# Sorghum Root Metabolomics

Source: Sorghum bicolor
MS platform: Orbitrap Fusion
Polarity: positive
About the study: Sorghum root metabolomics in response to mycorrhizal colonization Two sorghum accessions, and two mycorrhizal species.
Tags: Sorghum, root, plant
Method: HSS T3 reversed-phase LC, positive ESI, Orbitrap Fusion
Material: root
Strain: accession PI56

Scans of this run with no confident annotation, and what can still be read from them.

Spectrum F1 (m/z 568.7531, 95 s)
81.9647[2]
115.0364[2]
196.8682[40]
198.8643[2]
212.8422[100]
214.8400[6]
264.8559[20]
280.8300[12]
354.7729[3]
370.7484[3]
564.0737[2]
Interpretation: Reads as inorganic or metal-containing ion.

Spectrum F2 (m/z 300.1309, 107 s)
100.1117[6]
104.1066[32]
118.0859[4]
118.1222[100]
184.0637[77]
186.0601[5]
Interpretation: By mass alone: 118.1222 C6H16NO+, 104.1066 C5H14NO+, 100.1117 C6H14N+.

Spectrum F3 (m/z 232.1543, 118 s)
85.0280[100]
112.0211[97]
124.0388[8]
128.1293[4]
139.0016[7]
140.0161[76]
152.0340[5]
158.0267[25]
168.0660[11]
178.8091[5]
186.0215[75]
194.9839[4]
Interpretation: The ion is C11H22NO4+. Some main peaks are unassigned, so the spectrum may be mixed.

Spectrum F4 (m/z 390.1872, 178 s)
84.0440[22] C4H6NO+
86.0960[100] C5H12N+
90.1006[4]
102.0546[17] C4H8NO2+
130.0496[21] C5H8NO3+
133.9521[4]
148.0601[18] C5H10NO4+
195.0762[5] C9H11N2O3+ loss of C7H17NO5
197.1281[6] C10H17N2O2+ loss of C6H11NO6
213.0865[10] C9H13N2O4+ loss of C7H15NO4
215.1391[40] C10H19N2O3+ loss of C6H9NO5
241.0819[63] C10H13N2O5+ loss of C6H15NO3
259.0925[42] C10H15N2O6+ loss of C6H13NO2
328.0905[4]
343.9009[5]
Interpretation: [M+H]+ of C16H27N3O8; a weak lead is Leu-Glu-Glu, CC(C)CC(N)C(=O)NC(CCC(=O)O)C(=O)NC(CCC(=O)O)C(=O)O or something close to it. Class: Polypeptides.
Possible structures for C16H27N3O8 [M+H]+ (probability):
Leu-Glu-Glu, CC(C)CC(N)C(=O)NC(CCC(=O)O)C(=O)NC(CCC(=O)O)C(=O)O: 0.40
Ile-Glu-Glu, CCC(C)C(N)C(=O)NC(CCC(=O)O)C(=O)NC(CCC(=O)O)C(=O)O: 0.06
other: 0.54

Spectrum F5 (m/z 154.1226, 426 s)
83.0487[41] C5H7O+ loss of C4H9N
98.0596[100] C5H8NO+ loss of C4H8
107.0142[5]
123.0798[10] C8H11O+ loss of CH5N
154.1223[81] precursor
Interpretation: [M+H]+ of C9H15NO; best candidate, uncertain: 5,5-dimethyl-3-(methylamino)cyclohex-2-en-1-one, CNC1=CC(=O)CC(C)(C)C1.
Possible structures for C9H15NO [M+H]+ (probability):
5,5-dimethyl-3-(methylamino)cyclohex-2-en-1-one, CNC1=CC(=O)CC(C)(C)C1: 0.56
other: 0.44

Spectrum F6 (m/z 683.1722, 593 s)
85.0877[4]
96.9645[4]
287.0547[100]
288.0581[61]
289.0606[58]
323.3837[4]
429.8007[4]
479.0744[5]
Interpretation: Ion formula probably C30H33O18+. The selected precursor is its M+2 isotope peak.

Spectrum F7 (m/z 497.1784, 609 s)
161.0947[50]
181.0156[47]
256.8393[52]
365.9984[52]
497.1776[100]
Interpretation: Ion formula probably C22H34KO10+. Another ion of the same compound would help confirm this. Some main peaks are unassigned, so the spectrum may be mixed.

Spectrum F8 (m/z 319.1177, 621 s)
121.0274[4] C7H5O2+ loss of C10H14O4
153.0177[8] C7H5O4+ loss of C10H14O2
156.1882[4]
203.1054[11] C13H15O2+ loss of C4H4O4
204.0787[4]
205.0846[5] C12H13O3+ loss of C5H6O3
231.1016[5] C14H15O3+ loss of C3H4O3
245.0894[7]
245.1169[100] C15H17O3+ loss of C2H2O3
273.1118[34] C16H17O4+ loss of CH2O2
Interpretation: Ion C17H19O6+, likely [M+H]+ of C17H18O6; structure open.

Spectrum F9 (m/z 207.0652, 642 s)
91.0543[100] C7H7+ loss of C4H4O4
115.9644[8]
118.0413[8]
119.0494[78] C8H7O+ loss of C3H4O3
129.0342[5]
132.0206[11]
135.0446[9] C8H7O2+ loss of C3H4O2
136.0525[6]
146.0362[12] C9H6O2+•
147.0445[54] C9H7O2+ loss of C2H4O2
149.0239[13]
157.0406[8]
163.0396[4]
164.0474[9]
174.0315[10]
175.0399[10]
179.0702[10] C10H11O3+ loss of CO
192.0425[17]
Interpretation: Ion formula probably C11H11O4+. This spectrum alone may not be enough to confirm it.

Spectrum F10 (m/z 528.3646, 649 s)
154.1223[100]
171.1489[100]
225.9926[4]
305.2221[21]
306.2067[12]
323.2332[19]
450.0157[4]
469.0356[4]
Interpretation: By mass alone: 171.1489 C9H19N2O+, 154.1223 C9H16NO+.

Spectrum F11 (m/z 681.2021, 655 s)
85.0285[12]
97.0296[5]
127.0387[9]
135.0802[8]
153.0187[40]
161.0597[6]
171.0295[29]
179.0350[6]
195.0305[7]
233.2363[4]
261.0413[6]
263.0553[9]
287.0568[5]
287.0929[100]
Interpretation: By mass alone: 135.0802 C9H11O+, 127.0387 C6H7O3+, 85.0285 C4H5O2+.

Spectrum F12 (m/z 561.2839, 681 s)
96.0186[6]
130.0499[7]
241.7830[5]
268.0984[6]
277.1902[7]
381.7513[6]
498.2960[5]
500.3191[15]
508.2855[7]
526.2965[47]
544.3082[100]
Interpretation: By mass alone: 130.0499 C5H8NO3+, 96.0186 C3H2N3O+.

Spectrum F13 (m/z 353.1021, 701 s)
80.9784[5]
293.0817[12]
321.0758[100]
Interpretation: Ion formula probably C20H17O6+.

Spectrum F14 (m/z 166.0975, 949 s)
81.0445[47] C4H5N2+ loss of C4H7NO
82.0649[42] C5H8N+ loss of C3H4N2O
83.0605[72] C4H7N2+ loss of C4H5NO
84.0808[38] C5H10N+ loss of C3H2N2O
88.9449[29]
95.0603[40] C5H7N2+ loss of C3H5NO
97.0755[45] C5H9N2+ loss of C3H3NO
102.9484[40]
109.0632[33] C5H7N3+•
109.0757[100] C6H9N2+ loss of C2H3NO
110.0708[55] C5H8N3+ loss of C3H4O
110.0832[100]
112.0867[50] C5H10N3+ loss of C3H2O
116.9717[28]
122.0709[29] C6H8N3+ loss of C2H4O
124.0868[67] C6H10N3+ loss of C2H2O
125.0816[47]
150.1018[47]
Interpretation: Ion C8H12N3O+, likely [M+H]+ of C8H11N3O; structure open.
